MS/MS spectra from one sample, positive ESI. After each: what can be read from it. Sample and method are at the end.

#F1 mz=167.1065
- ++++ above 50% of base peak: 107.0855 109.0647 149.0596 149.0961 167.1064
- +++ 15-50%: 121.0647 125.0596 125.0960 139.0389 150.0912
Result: Composition C10H15O2+; not identified further. tR 1.1 min.
Peak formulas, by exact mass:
167.1064 precursor
149.0961 C10H13O+
125.0960 C8H13O+
125.0596 C7H9O2+
121.0647 C8H9O+
109.0647 C7H9O+
107.0855 C8H11+

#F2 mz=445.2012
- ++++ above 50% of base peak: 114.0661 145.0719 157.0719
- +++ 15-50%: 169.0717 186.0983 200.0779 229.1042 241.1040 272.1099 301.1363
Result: Formula candidates: C21H29N6O3S+ 0.25. Fragments with one fitting formula: 114.0661 C4H8N3O+. tR 1.2 min.

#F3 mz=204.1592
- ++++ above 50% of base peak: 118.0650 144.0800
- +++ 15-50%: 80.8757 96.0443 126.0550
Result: Ion formula probably C10H22NO3+. This scan alone may not settle the call. tR 1.2 min.

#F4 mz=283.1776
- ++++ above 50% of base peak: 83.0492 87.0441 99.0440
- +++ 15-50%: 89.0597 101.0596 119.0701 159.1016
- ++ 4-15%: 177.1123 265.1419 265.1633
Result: Fragments with one fitting formula: 119.0701 C5H11O3+, 89.0597 C4H9O2+, 83.0492 C5H7O+. Possible markers: 89.0597 (polyethylene glycol unit). tR 1.2 min.

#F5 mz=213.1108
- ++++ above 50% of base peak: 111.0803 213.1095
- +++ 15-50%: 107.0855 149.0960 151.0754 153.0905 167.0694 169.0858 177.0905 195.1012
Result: Neutral losses: H2O to 195.1012, 2 H2O to 177.0905, C2H6O to 167.0694, C2H4O2 to 153.0905. Fragments with one fitting formula: 149.0960 C10H13O+, 111.0803 C7H11O+, 107.0855 C8H11+. tR 1.2 min.

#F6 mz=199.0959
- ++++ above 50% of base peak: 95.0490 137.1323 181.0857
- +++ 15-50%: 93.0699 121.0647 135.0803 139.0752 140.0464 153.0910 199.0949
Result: Likely formula C10H14O4 ([M+H]+, ion C10H15O4+). tR 1.3 min.
Peak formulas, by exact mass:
199.0949 precursor
181.0857 C10H13O3+
153.0910 C9H13O2+
140.0464 C7H8O3+•
139.0752 C8H11O2+
135.0803 C9H11O+
121.0647 C8H9O+
95.0490 C6H7O+
93.0699 C7H9+

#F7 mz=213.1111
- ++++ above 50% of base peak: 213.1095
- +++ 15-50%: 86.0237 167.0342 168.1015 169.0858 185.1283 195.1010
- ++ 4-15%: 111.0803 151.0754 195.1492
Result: Neutral losses: H2O to 195.1010. Fragments with one fitting formula: 111.0803 C7H11O+. tR 1.3 min.

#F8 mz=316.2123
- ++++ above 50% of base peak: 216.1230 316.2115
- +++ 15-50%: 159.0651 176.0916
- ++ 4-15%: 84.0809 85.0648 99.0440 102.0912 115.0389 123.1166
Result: [M+H]+ of C16H29NO5; best candidate, uncertain: COC(=O)CCC(=O)OCCN1C(C)(C)CC(O)CC1(C)C. tR 1.3 min.
Possible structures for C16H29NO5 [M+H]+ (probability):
COC(=O)CCC(=O)OCCN1C(C)(C)CC(O)CC1(C)C, p=0.66
C=C(CC(=O)OC)OOCCN1C(C)(C)CC(O)CC1(C)C, p=0.06
COC(=O)CCC(=O)OCCN1C(C)(C)CCC(O)C1(C)C, p=0.03
other, p=0.25
Peak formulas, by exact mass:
316.2115 precursor
216.1230 C10H18NO4+
176.0916 C7H14NO4+
159.0651 C7H11O4+
123.1166 C9H15+
115.0389 C5H7O3+
102.0912 C5H12NO+
99.0440 C5H7O2+
85.0648 C5H9O+
84.0809 C5H10N+

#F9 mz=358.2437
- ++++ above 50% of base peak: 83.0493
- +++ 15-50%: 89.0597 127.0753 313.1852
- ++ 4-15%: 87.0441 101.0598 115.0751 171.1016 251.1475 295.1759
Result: Ion formula probably C15H36NO8+. tR 1.3 min.
Peak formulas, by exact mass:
313.1852 C13H29O8+
295.1759 C13H27O7+
171.1016 C9H15O3+
127.0753 C7H11O2+
115.0751 C6H11O2+
101.0598 C5H9O2+
89.0597 C4H9O2+
87.0441 C4H7O2+
83.0493 C5H7O+

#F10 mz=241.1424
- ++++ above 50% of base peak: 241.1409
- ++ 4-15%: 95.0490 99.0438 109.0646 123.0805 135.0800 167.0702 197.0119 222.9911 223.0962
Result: Fragments with one fitting formula: 123.0805 C8H11O+, 109.0646 C7H9O+, 95.0490 C6H7O+. tR 1.5 min.

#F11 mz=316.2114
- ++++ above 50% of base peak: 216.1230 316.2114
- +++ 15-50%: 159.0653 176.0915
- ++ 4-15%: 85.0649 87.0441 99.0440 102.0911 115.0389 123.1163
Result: [M+H]+ of C16H29NO5; best candidate, uncertain: COC(=O)CCC(=O)OCCN1C(C)(C)CC(O)CC1(C)C. tR 1.5 min.
Possible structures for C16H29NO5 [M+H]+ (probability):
COC(=O)CCC(=O)OCCN1C(C)(C)CC(O)CC1(C)C, p=0.65
C=C(CC(=O)OC)OOCCN1C(C)(C)CC(O)CC1(C)C, p=0.06
COC(=O)CCC(=O)OCCN1C(C)(C)CCC(O)C1(C)C, p=0.03
other, p=0.26
Peak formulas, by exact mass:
316.2114 precursor
216.1230 C10H18NO4+
176.0915 C7H14NO4+
159.0653 C7H11O4+
123.1163 C9H15+
115.0389 C5H7O3+
102.0911 C5H12NO+
99.0440 C5H7O2+
87.0441 C4H7O2+
85.0649 C5H9O+

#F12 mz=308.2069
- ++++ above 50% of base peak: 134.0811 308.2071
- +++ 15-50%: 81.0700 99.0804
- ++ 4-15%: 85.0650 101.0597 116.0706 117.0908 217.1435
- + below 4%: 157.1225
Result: Ion formula probably C14H30NO6+. tR 1.6 min.
Peak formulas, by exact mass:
308.2071 precursor
217.1435 C11H21O4+
157.1225 C9H17O2+
134.0811 C5H12NO3+
117.0908 C6H13O2+
116.0706 C5H10NO2+
101.0597 C5H9O2+
99.0804 C6H11O+
85.0650 C5H9O+
81.0700 C6H9+

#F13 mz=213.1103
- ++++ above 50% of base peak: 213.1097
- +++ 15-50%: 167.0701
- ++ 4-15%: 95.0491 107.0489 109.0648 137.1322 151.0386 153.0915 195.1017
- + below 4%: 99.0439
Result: Ion formula probably C9H18NaO4+. This spectrum alone may not be enough to confirm it. tR 1.6 min.

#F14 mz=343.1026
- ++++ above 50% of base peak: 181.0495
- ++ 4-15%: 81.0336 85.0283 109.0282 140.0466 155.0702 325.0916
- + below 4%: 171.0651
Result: Tentatively COc1cc(C(=O)OCC2OC(O)C(O)C(O)C2O)cc(OC)c1O or a related isomer (C15H20O10, [M+H-H2O]+). Class: Tannins. tR 1.7 min.
Possible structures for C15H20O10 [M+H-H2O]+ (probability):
COc1cc(C(=O)OCC2OC(O)C(O)C(O)C2O)cc(OC)c1O, p=0.59
Benzoic acid + 1O, 2MeO, O-Hex, COc1cc(C(=O)OC2OC(CO)C(O)C(O)C2O)cc(OC)c1O, p=0.05
other, p=0.36
Peak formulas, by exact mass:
325.0916 C15H17O8+
181.0495 C9H9O4+
155.0702 C8H11O3+
109.0282 C6H5O2+
85.0283 C4H5O2+
81.0336 C5H5O+

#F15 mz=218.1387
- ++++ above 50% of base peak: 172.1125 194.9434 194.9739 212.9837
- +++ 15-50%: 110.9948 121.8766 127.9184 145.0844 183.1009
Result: Composition C10H20NO4+; not identified further. This scan alone may not settle the call. tR 1.7 min.

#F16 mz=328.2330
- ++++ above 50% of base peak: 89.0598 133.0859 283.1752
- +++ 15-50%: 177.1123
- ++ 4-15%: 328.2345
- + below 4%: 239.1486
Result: [M+NH4]+ of C14H30O7; best candidate, uncertain: CCOCCOCCOCCOCCOCCOCCO. Class: Organooxygen compounds. tR 1.7 min.
Possible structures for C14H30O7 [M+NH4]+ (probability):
CCOCCOCCOCCOCCOCCOCCO, p=0.63
other, p=0.37
Peak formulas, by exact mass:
328.2345 precursor
283.1752 C12H27O7+
177.1123 C8H17O4+
133.0859 C6H13O3+
89.0598 C4H9O2+

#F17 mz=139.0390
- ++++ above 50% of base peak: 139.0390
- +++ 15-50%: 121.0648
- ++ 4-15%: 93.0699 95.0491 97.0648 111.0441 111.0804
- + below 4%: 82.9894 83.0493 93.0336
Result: Composition C7H7O3+; not identified further. tR 1.7 min.

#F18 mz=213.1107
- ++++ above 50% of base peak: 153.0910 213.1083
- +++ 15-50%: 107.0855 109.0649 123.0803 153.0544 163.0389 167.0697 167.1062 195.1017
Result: Ion formula probably C9H18NaO4+. This spectrum alone may not be enough to confirm it. tR 1.7 min.
Peak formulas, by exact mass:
213.1083 precursor
153.0910 C9H13O2+
123.0803 C8H11O+
109.0649 C7H9O+
107.0855 C8H11+

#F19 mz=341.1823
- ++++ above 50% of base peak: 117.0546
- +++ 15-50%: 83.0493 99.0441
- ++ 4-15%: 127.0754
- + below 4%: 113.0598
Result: Ion formula probably C15H25N4O5+. Another ion of the same compound would help confirm this. tR 1.9 min.
Peak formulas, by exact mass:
127.0754 C7H11O2+
117.0546 C5H9O3+
99.0441 C5H7O2+
83.0493 C5H7O+

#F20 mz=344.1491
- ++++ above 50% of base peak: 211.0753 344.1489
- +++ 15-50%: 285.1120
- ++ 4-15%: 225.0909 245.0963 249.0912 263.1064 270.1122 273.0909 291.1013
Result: Ion formula probably C19H22NO5+. tR 1.9 min.
Peak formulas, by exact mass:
344.1489 precursor
291.1013 C19H15O3+
285.1120 C17H17O4+
273.0909 C19H13O2+
270.1122 C16H16NO3+
263.1064 C18H15O2+
249.0912 C17H13O2+
245.0963 C18H13O+
225.0909 C15H13O2+
211.0753 C14H11O2+

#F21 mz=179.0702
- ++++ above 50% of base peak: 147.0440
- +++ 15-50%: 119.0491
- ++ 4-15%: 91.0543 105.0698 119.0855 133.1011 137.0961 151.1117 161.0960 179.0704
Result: Tentatively Methyl 4-hydroxycinnamate, COC(=O)C=Cc1ccc(O)cc1 or a related isomer (C10H10O3, [M+H]+). tR 1.9 min.
Possible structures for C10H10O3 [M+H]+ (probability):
Methyl 4-hydroxycinnamate, COC(=O)C=Cc1ccc(O)cc1, p=0.34
Coniferyl aldehyde, COc1cc(C=CC=O)ccc1O, p=0.07
other, p=0.59
Peak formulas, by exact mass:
179.0704 precursor
147.0440 C9H7O2+
119.0491 C8H7O+
105.0698 C8H9+
91.0543 C7H7+

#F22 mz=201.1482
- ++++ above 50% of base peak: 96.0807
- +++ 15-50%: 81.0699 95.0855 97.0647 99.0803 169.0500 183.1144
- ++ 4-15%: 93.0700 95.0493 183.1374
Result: Likely formula C11H20O3 ([M+H]+, ion C11H21O3+). tR 2.0 min.
Peak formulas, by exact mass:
183.1374 C11H19O2+
99.0803 C6H11O+
97.0647 C6H9O+
95.0855 C7H11+
95.0493 C6H7O+
93.0700 C7H9+
81.0699 C6H9+

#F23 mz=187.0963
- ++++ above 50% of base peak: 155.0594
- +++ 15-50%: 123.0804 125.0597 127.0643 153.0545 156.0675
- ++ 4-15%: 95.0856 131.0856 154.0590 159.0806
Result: Likely formula C9H14O4 ([M+H]+, ion C9H15O4+). Much of the strong signal is not assigned to this ion. tR 2.1 min.

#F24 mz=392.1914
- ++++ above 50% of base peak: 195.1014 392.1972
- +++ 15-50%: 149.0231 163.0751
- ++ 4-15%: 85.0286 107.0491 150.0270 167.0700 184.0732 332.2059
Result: Formula candidates: C17H30NO9+ 0.86. Assuming C17H30NO9+: assigned ions: 195.1014 C11H15O3+, 167.0700 C9H11O3+, 163.0751 C10H11O2+, 149.0231 C8H5O3+, 107.0491 C7H7O+, 85.0286 C4H5O2+. tR 2.3 min.

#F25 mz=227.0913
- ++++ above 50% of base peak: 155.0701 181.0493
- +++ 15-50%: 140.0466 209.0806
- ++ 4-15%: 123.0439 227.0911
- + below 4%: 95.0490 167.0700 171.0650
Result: Tentatively COc1cc(C(=O)CCO)cc(OC)c1O or a related isomer (C11H14O5, [M+H]+). Class: Organooxygen compounds. tR 2.3 min.
Possible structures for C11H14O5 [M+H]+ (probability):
COc1cc(C(=O)CCO)cc(OC)c1O, p=0.40
other, p=0.60
Peak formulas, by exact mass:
227.0911 precursor
209.0806 C11H13O4+
181.0493 C9H9O4+
155.0701 C8H11O3+
140.0466 C7H8O3+•
123.0439 C7H7O2+

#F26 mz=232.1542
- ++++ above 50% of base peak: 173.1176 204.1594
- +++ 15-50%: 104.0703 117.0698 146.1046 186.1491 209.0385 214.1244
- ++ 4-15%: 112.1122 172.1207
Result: Composition C11H22NO4+; not identified further. This scan alone may not settle the call. tR 2.3 min.
Peak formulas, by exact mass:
204.1594 C10H22NO3+
186.1491 C10H20NO2+
173.1176 C9H17O3+
117.0698 C9H9+
112.1122 C7H14N+
104.0703 C4H10NO2+

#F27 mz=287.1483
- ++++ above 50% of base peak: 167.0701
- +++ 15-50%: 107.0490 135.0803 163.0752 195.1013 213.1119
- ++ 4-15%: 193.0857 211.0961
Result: [M+H]+ of C14H22O6; best candidate, uncertain: COc1cc(CCCO)cc(OC)c1OC(CO)CO. Class: Benzene and substituted derivatives. tR 2.4 min.
Possible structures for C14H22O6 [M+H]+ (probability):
COc1cc(CCCO)cc(OC)c1OC(CO)CO, p=0.68
other, p=0.32
Peak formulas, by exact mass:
213.1119 C11H17O4+
211.0961 C11H15O4+
195.1013 C11H15O3+
193.0857 C11H13O3+
167.0701 C9H11O3+
135.0803 C9H11O+
107.0490 C7H7O+

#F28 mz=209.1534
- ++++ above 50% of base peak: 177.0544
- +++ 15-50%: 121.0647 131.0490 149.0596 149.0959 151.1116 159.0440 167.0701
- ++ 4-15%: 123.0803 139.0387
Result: Composition C13H21O2+; not identified further. Much of the strong signal is not assigned to this ion. tR 2.4 min.

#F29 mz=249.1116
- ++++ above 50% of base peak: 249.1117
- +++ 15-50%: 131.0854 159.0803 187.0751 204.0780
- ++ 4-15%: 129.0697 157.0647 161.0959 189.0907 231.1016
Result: Neutral losses: H2O to 231.1016, C2H4O2 to 189.0907. Fragments with one fitting formula: 131.0854 C10H11+, 129.0697 C10H9+. tR 2.5 min.

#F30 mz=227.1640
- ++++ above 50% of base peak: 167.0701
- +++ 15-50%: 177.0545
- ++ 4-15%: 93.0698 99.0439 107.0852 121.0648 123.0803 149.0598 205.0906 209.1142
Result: Composition C13H23O3+; not identified further. This scan alone may not settle the call. Much of the strong signal is not assigned to this ion. tR 2.6 min.

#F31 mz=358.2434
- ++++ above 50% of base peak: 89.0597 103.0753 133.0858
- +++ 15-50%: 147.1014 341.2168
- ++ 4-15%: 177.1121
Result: Likely COCCOCCOCCOCCOCCOCCOCCO (C15H32O8, [M+NH4]+). tR 2.6 min.
Possible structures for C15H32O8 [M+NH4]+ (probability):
COCCOCCOCCOCCOCCOCCOCCO, p=0.76
other, p=0.24
Peak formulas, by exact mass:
341.2168 C15H33O8+
177.1121 C8H17O4+
147.1014 C7H15O3+
133.0858 C6H13O3+
103.0753 C5H11O2+
89.0597 C4H9O2+

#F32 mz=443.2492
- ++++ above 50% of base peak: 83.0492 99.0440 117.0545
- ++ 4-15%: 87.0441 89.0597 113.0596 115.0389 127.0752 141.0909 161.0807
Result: Ion formula probably C19H39O11+. tR 2.7 min.
Possible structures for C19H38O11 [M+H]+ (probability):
O=C(O)CCOCCOCCOCCOCCOCCOCCOCCOCCO, p=0.11
other, p=0.89
Peak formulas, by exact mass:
161.0807 C7H13O4+
141.0909 C8H13O2+
127.0752 C7H11O2+
117.0545 C5H9O3+
115.0389 C5H7O3+
113.0596 C6H9O2+
99.0440 C5H7O2+
89.0597 C4H9O2+
87.0441 C4H7O2+
83.0492 C5H7O+

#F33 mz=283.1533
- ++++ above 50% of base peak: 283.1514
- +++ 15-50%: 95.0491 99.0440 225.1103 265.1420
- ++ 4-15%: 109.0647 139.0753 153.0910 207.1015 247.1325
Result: Neutral losses: H2O to 265.1420, 2 H2O to 247.1325. Fragments with one fitting formula: 109.0647 C7H9O+, 99.0440 C5H7O2+, 95.0491 C6H7O+. tR 2.7 min.

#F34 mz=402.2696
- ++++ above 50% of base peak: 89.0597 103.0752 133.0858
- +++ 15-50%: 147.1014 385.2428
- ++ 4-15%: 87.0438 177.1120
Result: Likely COCCOCCOCCOCCOCCOCCOCCOCCO (C17H36O9, [M+NH4]+). Class: Organooxygen compounds. tR 2.7 min.
Possible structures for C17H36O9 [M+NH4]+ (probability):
COCCOCCOCCOCCOCCOCCOCCOCCO, p=0.77
other, p=0.23
Peak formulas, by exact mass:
385.2428 C17H37O9+
177.1120 C8H17O4+
147.1014 C7H15O3+
133.0858 C6H13O3+
103.0752 C5H11O2+
89.0597 C4H9O2+
87.0438 C4H7O2+

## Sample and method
Organism listed for the study: Homo sapiens
Instrument: Q Exactive
This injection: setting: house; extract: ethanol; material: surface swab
Title: Homechem LCMS data
Tags: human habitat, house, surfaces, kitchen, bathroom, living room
